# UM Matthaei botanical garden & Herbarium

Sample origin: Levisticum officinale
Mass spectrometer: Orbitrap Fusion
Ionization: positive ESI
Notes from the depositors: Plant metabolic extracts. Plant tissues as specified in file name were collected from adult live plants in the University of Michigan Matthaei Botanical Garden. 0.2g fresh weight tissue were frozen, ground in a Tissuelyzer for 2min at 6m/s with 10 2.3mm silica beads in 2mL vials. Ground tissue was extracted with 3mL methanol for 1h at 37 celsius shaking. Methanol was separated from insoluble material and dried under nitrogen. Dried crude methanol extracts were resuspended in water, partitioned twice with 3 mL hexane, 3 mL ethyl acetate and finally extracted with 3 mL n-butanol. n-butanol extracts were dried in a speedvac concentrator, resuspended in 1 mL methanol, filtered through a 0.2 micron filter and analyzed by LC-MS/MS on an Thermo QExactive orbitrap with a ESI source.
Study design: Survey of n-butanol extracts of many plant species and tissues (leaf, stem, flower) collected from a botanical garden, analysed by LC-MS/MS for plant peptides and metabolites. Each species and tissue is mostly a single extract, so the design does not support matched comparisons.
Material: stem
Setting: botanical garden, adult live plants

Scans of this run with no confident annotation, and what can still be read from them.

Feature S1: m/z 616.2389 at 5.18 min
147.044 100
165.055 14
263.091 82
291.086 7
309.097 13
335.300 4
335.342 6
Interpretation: Ion formula probably C31H38NO12+.
Fragment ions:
  147.044 = C9H7O2+
  165.055 = C9H9O3+
  263.091 = C14H15O5+
  291.086 = C15H15O6+
  309.097 = C15H17O7+

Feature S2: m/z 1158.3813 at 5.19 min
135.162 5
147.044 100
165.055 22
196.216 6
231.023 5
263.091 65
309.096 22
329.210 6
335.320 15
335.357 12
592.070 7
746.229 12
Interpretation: [2M+NH4]+ of C29H30O12; a weak lead is Apiumoside, CC(C)(OC1OC(COC(=O)C=Cc2ccc(O)cc2)C(O)C(O)C1O)C1Cc2cc3ccc(=O)oc3c(O)c2O1 or something close to it. This ion alone may not settle the call.
Fragment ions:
  147.044 = C9H7O2+
  165.055 = C9H9O3+
  263.091 = C14H15O5+
  309.096 = C15H17O7+
  329.210 = C21H29O3+
  746.229 = C35H40NO17+

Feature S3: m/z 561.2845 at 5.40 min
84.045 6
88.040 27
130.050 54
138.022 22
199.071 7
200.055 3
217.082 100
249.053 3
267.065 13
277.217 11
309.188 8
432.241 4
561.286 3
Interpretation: By mass alone: 130.050 C5H8NO3+, 88.040 C3H6NO2+, 84.045 C4H6NO+. No formula scored well. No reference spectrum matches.

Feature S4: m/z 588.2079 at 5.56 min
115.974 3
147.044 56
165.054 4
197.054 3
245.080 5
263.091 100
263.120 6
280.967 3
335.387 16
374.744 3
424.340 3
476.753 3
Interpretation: [M+NH4]+ of C29H30O12; a weak lead is Apiumoside, CC(C)(OC1OC(COC(=O)C=Cc2ccc(O)cc2)C(O)C(O)C1O)C1Cc2cc3ccc(=O)oc3c(O)c2O1 or something close to it.
Fragment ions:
  147.044 = C9H7O2+
  165.054 = C9H9O3+
  263.091 = C14H15O5+
Candidates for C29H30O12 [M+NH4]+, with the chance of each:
  22% Apiumoside, CC(C)(OC1OC(COC(=O)C=Cc2ccc(O)cc2)C(O)C(O)C1O)C1Cc2cc3ccc(=O)oc3c(O)c2O1
  78% other

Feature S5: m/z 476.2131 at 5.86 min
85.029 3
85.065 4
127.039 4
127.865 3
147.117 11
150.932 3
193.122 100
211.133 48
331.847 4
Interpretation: Ion formula probably C21H34NO11+.
Fragment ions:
  147.117 = C11H15+
  193.122 = C12H17O2+
  211.133 = C12H19O3+
